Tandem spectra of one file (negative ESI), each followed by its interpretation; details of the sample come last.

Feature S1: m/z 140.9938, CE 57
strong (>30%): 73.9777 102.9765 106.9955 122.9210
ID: Reads as inorganic or metal-containing ion. Eluted at 157 s.

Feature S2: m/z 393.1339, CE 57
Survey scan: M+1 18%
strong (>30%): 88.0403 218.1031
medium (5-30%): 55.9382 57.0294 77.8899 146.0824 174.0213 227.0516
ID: Ranked ion formulas (unconfirmed): C15H25N2O8S- 0.15. Eluted at 200 s.

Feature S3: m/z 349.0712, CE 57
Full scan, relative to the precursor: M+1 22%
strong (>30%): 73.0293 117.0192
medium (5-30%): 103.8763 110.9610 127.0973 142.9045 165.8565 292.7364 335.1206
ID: Ranked ion formulas (unconfirmed): C20H13O6- 0.31. Eluted at 227 s.

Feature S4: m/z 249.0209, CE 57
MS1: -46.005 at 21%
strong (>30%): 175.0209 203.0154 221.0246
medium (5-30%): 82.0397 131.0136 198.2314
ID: Probably not a sample metabolite as such: calcium adduct ion, CaC8H14O4Cl-. Eluted at 181 s.

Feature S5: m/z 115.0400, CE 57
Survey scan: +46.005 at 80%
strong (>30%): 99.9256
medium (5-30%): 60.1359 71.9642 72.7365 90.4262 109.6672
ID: Ion formula C5H7O3-; adduct and structure open. A better scan would help confirm this. Much of the strong signal is not assigned to this ion. Eluted at 172 s.

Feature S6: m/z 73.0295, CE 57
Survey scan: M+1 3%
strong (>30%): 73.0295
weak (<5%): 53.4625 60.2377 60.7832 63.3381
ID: Ion formula C3H5O2-; adduct and structure open. May be an in-source fragment. Eluted at 239 s.

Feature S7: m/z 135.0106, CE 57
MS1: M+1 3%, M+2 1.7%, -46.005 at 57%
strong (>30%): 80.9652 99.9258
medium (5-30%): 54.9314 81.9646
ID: Reads as inorganic or metal-containing ion. Eluted at 180 s.

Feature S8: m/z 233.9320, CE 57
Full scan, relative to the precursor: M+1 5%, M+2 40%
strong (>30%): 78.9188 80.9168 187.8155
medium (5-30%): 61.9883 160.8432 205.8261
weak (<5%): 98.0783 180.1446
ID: Reads as inorganic or metal-containing ion. Eluted at 264 s.

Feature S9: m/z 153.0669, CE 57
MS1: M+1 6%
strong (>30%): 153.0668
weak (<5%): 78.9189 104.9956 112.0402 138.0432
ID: Likely formula C7H10N2O2 ([M-H]-, ion C7H9N2O2-). Eluted at 248 s.
Annotated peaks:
  112.0402 C5H6NO2- (loss of C2H3N)
  138.0432 C6H6N2O2-•
  153.0668 C7H9N2O2- precursor

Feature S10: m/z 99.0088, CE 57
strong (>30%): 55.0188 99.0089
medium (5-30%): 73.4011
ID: Likely formula C4H4O3 ([M-H]-, ion C4H3O3-). A better scan would help confirm this. Eluted at 225 s.
Annotated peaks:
  55.0188 C3H3O- (loss of CO2)
  99.0089 C4H3O3- precursor
Chance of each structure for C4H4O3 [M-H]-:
  35% Succinic anhydride, O=C1CCC(=O)O1
  5% 4-methylidenedioxolan-3-one, C=C1COOC1=O
  3% 2-hydroxyfuran-3-one, O=C1C=COC1O
  57% none of these

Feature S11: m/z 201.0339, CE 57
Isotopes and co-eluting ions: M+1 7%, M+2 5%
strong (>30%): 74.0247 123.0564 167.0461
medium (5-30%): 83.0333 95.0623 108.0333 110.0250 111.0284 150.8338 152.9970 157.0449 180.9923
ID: Likely formula C7H10N2O3S ([M-H]-, ion C7H9N2O3S-). Likely class: Carboxylic acids and derivatives. Eluted at 294 s.
Annotated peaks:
  74.0247 C2H4NO2- (loss of C5H5NOS)
  95.0623 C5H7N2- (loss of C2H2O3S)
  110.0250 C5H4NO2- (loss of C2H5NOS)
  123.0564 C6H7N2O- (loss of CH2O2S)
  157.0449 C6H9N2OS- (loss of CO2)
  167.0461 C7H7N2O3- (loss of H2S)

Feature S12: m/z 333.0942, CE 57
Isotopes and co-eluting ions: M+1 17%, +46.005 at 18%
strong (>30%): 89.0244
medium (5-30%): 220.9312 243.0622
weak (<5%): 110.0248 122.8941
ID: Tentative composition C12H17N2O9-. Eluted at 289 s.
Annotated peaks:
  89.0244 C3H5O3-
  243.0622 C9H11N2O6- (loss of C3H6O3)

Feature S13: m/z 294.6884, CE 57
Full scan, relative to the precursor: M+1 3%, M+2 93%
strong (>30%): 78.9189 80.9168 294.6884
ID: Reads as inorganic or metal-containing ion. Eluted at 263 s.

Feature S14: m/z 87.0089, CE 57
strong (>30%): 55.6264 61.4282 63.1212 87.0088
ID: Ion formula C3H3O3-; adduct and structure open. A better scan would help confirm this. Much of the strong signal is not assigned to this ion. Eluted at 220 s.

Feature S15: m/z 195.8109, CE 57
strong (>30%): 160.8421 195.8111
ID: Reads as inorganic or metal-containing ion. A better scan would help confirm this. Eluted at 175 s.

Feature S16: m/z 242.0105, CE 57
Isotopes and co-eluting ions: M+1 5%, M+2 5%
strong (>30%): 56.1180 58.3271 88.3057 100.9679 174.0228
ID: Tentative composition C7H9NNaO5S-. This ion alone may not settle the call. Eluted at 189 s.
Annotated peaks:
  100.9679 CH2NaO2S- (loss of C6H7NO3)
  174.0228 C6H8NO3S- (loss of CHNaO2)

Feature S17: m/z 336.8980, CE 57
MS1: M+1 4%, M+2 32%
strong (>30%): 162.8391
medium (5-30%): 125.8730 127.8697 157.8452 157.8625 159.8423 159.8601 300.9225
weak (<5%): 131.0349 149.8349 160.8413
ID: Reads as inorganic or metal-containing ion. Eluted at 165 s.

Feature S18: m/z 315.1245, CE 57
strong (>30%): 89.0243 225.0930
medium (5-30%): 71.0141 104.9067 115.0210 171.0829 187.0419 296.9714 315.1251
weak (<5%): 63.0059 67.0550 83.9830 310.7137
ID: Unassigned. Eluted at 207 s.

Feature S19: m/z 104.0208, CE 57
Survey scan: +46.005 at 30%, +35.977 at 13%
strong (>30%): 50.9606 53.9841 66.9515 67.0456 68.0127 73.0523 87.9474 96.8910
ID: Reads as inorganic or metal-containing ion. Eluted at 181 s.

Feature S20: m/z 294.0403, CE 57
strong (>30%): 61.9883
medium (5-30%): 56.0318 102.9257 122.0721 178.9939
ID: Ranked ion formulas (unconfirmed): C8H12N3O7S- 0.37. Eluted at 229 s.

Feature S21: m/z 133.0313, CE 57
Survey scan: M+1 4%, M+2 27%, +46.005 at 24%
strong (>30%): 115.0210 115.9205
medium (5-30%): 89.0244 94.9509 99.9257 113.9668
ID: Mass differences fit H2O to 115.0210. Eluted at 204 s.

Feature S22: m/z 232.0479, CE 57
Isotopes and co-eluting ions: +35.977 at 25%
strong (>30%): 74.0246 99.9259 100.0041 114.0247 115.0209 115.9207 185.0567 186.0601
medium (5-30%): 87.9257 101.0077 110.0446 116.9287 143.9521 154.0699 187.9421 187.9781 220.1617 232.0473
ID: Ion formula C8H11N2O4S-; adduct and structure open. What was isolated is the M+1 isotope of that ion. Eluted at 225 s.

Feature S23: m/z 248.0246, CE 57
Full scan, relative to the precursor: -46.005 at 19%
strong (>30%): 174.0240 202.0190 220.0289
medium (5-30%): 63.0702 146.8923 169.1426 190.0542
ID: Mass differences fit CO to 220.0289, CH2O2 to 202.0190, C2H2O3 to 174.0240. Eluted at 183 s.

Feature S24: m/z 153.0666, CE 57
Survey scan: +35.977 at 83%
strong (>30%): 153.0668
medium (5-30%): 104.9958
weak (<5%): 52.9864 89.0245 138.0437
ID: Ion formula C7H9N2O2-; adduct and structure open. A better scan would help confirm this. Eluted at 212 s.

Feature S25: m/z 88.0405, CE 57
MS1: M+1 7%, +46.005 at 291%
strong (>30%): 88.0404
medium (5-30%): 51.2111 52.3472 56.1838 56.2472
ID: Tentative composition C3H6NO2-. May be an in-source fragment. Eluted at 278 s.

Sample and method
Source: Homo sapiens
Instrument: Thermo Q Exactive HF hybrid Orbitrap
Study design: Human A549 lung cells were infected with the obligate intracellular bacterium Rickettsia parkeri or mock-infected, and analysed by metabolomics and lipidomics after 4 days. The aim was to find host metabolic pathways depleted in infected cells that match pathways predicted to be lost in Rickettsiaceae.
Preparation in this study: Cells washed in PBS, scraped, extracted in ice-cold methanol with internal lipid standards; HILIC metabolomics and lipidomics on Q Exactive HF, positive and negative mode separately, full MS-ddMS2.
Strain: A549
Time: 4 days
Material: A549 cells
Treatment: mock infection (DMEM only)
Project: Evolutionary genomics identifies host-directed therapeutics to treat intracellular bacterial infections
